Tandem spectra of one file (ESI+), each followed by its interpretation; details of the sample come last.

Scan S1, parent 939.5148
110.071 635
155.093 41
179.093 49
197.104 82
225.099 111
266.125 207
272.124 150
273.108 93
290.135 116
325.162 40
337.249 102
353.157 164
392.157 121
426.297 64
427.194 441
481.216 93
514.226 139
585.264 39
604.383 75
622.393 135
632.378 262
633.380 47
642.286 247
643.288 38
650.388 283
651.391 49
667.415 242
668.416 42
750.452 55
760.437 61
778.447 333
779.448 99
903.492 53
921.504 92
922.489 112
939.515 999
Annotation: Neutral losses: NH3 to 922.489, H2O to 921.504. Small ions: 155.093 C6H11N4O+, 110.071 C5H8N3+. Commonly read as 110.071 (histidine immonium), though other structures fit. No formula scored well. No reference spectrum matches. Retention time: 331 s.

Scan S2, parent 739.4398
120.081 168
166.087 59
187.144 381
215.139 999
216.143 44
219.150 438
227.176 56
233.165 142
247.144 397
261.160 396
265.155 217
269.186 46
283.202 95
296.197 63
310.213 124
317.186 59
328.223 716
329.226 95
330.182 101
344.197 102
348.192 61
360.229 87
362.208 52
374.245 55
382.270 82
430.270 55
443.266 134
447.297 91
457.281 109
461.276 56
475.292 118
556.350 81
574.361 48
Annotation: No formula scored well. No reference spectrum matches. Retention time: 332 s.

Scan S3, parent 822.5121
120.081 391
123.081 78 C8H11O+
187.144 434 C9H19N2O2+
201.124 83 C9H17N2O3+
215.139 796 C10H19N2O3+
219.149 305 C13H19N2O+
227.176 147 C12H23N2O2+
233.165 160 C14H21N2O+
247.144 316 C14H19N2O2+
249.160 505 C14H21N2O2+
261.160 406 C15H21N2O2+
283.202 92 C15H27N2O3+
310.213 191 C16H28N3O3+
315.208 79 C19H27N2O2+
317.186 92 C18H25N2O3+
328.224 999
329.224 141 C20H29N2O2+
330.182 161 C18H24N3O3+
344.197 144 C19H26N3O3+
348.193 96
360.229 149 C20H30N3O3+
362.207 78 C19H28N3O4+
374.244 206 C21H32N3O3+
382.270 111
394.213 140 C23H28N3O3+
430.270 106 C24H36N3O4+
443.265 289
447.297 172
457.280 231
475.292 201 C25H39N4O5+
529.339 112 C29H45N4O5+
541.339 123 C30H45N4O5+
546.364 118 C29H48N5O5+
556.349 208 C30H46N5O5+
574.363 77
590.371 169
Annotation: C44H68N7O8+; most likely C44H67N7O8 as [M+H]+. No structure assigned. Retention time: 384 s.

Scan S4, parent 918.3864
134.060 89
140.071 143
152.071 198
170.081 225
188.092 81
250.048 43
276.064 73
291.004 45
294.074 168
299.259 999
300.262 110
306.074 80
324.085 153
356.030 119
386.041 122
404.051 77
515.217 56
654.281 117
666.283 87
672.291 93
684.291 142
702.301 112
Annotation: Small ions: 170.081 C8H12NO3+, 152.071 C8H10NO2+, 140.071 C7H10NO2+. No formula scored well. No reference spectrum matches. Retention time: 388 s.

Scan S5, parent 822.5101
120.081 428
187.144 347 C9H19N2O2+
215.139 908 C10H19N2O3+
219.149 237 C13H19N2O+
227.175 106 C12H23N2O2+
233.165 171 C14H21N2O+
247.144 348 C14H19N2O2+
249.160 510 C14H21N2O2+
261.160 360 C15H21N2O2+
281.186 97 C15H25N2O3+
283.202 109 C15H27N2O3+
296.197 129 C15H26N3O3+
310.213 166 C16H28N3O3+
317.187 82 C18H25N2O3+
328.224 999
329.225 195
330.182 168 C18H24N3O3+
344.198 145 C19H26N3O3+
348.192 99
360.229 142 C20H30N3O3+
374.245 139 C21H32N3O3+
382.269 136 C20H36N3O4+
394.213 104 C23H28N3O3+
394.271 85
443.266 230
447.296 176
457.280 231
461.276 129 C24H37N4O5+
475.292 197 C25H39N4O5+
528.355 92
529.339 106 C29H45N4O5+
546.363 124
556.350 193 C30H46N5O5+
574.359 125 C30H48N5O6+
590.371 190
703.417 96 C39H55N6O6+ (C5H13NO2 lost)
Annotation: C44H68N7O8+; most likely C44H67N7O8 as [M+H]+. No structure assigned. Likely class: Carboxylic acids and derivatives. Retention time: 410 s.

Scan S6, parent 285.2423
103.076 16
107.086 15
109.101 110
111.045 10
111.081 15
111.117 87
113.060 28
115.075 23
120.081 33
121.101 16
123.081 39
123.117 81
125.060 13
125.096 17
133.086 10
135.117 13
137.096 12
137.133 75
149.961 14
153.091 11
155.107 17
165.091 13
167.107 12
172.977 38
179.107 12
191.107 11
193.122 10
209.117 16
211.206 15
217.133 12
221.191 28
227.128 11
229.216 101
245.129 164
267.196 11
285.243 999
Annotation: Small ions: 155.107 C9H15O2+, 137.133 C10H17+, 133.086 C6H13O3+, 125.096 C8H13O+, 123.117 C9H15+, 115.075 C6H11O2+, 113.060 C6H9O2+, 111.117 C8H15+, 111.081 C7H11O+, 109.101 C8H13+, 103.076 C5H11O2+. No formula scored well. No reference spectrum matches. Retention time: 410 s.

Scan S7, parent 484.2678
106.050 163 C3H8NO3+
155.011 271 C3H8O5P+
299.258 999 C18H35O3+ (C3H8NO6P lost)
300.262 112
312.254 63 C18H34NO3+ (C3H9O6P lost)
379.225 110 C18H36O6P+ (C3H7NO3 lost)
Annotation: Tentatively the lipid LPS 15:0 (C21H42NO9P, [M+H]+). Retention time: 416 s.

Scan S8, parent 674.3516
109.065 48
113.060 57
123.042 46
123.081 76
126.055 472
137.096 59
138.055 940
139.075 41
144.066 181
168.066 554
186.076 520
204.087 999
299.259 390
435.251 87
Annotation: Small ions: 168.066 C8H10NO3+, 144.066 C6H10NO3+, 138.055 C7H8NO2+, 137.096 C9H13O+, 126.055 C6H8NO2+, 123.081 C8H11O+, 113.060 C6H9O2+. Formula candidates: C29H57NO14P+ (score 0.29, explains 90%); C34H53NNaO11+ (score 0.10, explains 91%). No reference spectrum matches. Retention time: 418 s.

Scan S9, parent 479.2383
176.993 376 C3H7NaO5P+
195.003 999 C3H9NaO6P+
269.040 74 C6H15NaO8P+
285.243 532 C17H33O3+ (C3H8NaO6P lost)
286.246 54
325.235 59 C17H34NaO4+ (C3H7O5P lost)
387.191 232 C17H33NaO6P+ (C3H8O3 lost)
405.202 53 C17H35NaO7P+ (C3H6O2 lost)
461.228 150 C20H39NaO8P+ (H2O lost)
479.239 876 C20H41NaO9P+ (precursor)
Annotation: Likely the lipid LPG 14:0 (C20H41O9P, [M+Na]+). Retention time: 419 s.

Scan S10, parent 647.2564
123.081 50 C8H11O+
176.993 184 C3H7NaO5P+
195.003 204 C3H9NaO6P+
251.030 64 C6H13NaO7P+
256.959 227 C3H8NaO8P2+
269.040 221 C6H15NaO8P+
299.258 777 C18H35O3+
300.262 78
330.996 404
349.007 999
350.010 44
401.207 147 C18H35NaO6P+
423.044 66 C9H22NaO13P2+
475.245 63
493.254 283 C21H43NaO9P+ (C3H7O5P lost)
537.201 46
555.210 66 C21H42NaO11P2+ (C3H8O3 lost)
629.247 169 C24H48NaO13P2+ (H2O lost)
647.258 678 C24H50NaO14P2+ (precursor)
Annotation: C24H50NaO14P2+; most likely C24H50O14P2 as [M+Na]+. No structure assigned. Retention time: 432 s.
Structure candidates for C24H50O14P2 [M+Na]+, most likely first: CCC(C)CCCCCCCCCCC(=O)OCC(O)COP(=O)(O)OCC(O)COP(=O)(O)OCC(O)CO (in silico), p=0.14; CCCCCCCCCCCCCCC(=O)OCC(O)COP(=O)(O)OCC(O)COP(=O)(O)OCC(O)CO (in silico), p=0.04; none of these, p=0.82

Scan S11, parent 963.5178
176.993 79 C3H7NaO5P+
195.003 235 C3H9NaO6P+
299.258 95 C18H35O3+
401.207 79 C18H35NaO6P+
475.244 74
493.254 999
494.258 116
Annotation: Best ion formula, uncertain: C42H86NaO18P2+. Likely class: Glycerophospholipids. Retention time: 437 s.

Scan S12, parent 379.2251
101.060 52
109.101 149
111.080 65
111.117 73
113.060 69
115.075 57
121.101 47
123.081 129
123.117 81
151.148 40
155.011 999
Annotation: Small ions: 123.117 C9H15+, 123.081 C8H11O+, 115.075 C6H11O2+, 113.060 C6H9O2+, 111.117 C8H15+, 111.080 C7H11O+, 109.101 C8H13+, 101.060 C5H9O2+. Formula candidates: C18H36O6P+ (score 0.14, explains 87%). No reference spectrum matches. Retention time: 438 s.

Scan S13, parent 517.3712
101.060 25 C5H9O2+
109.065 25 C7H9O+
109.101 30 C8H13+
111.081 27 C7H11O+
113.060 39 C6H9O2+
121.101 23 C9H13+
123.042 59
123.081 80 C8H11O+
123.117 18 C9H15+
125.060 25 C7H9O2+
133.086 136 C6H13O3+
137.058 38
137.096 27 C9H13O+
139.076 23 C8H11O2+
144.077 28
165.092 30 C10H13O2+
169.086 18 C9H13O3+
177.112 51 C8H17O4+
179.107 20 C11H15O2+
188.104 26
195.100 30
197.079 32
209.079 30
221.139 28 C10H21O5+
255.121 35
277.216 19 C18H29O2+
283.116 29
297.132 21
359.207 45
363.173 40
397.113 22
454.172 95
459.308 23
472.183 22
477.188 39
517.372 999 C26H54NaO8+ (precursor)
Annotation: Likely Dodecylheptaglycol, CCCCCCCCCCCCOCCOCCOCCOCCOCCOCCOCCO or a close isomer (C26H54O8, [M+Na]+). Retention time: 469 s.
Structure candidates for C26H54O8 [M+Na]+, most likely first: Dodecylheptaglycol, CCCCCCCCCCCCOCCOCCOCCOCCOCCOCCOCCO, p=0.71; none of these, p=0.29

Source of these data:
Sample origin: Bacillus sp. OK838
Acquired on: Q Exactive
Study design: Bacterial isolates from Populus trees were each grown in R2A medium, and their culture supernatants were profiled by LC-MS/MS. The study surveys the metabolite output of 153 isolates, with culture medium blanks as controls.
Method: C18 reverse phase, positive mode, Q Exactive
Material: culture supernatant
Strain: Bacillus sp. OK838
Medium: R2A
Extract: methanol-water (1:1)
Title: Populus trees 153 microbial isolates
